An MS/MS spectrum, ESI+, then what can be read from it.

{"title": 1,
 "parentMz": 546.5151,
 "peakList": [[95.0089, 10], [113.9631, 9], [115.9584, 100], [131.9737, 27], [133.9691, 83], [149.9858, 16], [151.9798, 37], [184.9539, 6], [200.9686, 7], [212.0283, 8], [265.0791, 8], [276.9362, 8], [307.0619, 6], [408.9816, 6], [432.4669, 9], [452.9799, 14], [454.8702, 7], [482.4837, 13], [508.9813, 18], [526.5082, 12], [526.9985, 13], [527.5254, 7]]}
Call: Likely inorganic or metal-containing ion. Elutes at 820 s.

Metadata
MS platform: maXis
Preparation in this study: Synthetic standards diluted 1 in 50 and analysed by LC-MS/MS on a Bruker maXis instrument.
Method: Bruker maXis, 1 in 50 dilution
Material: cholic acid conjugated with leucine
Run type: standard
Project: Amino Acid Conjugate Bile Acids
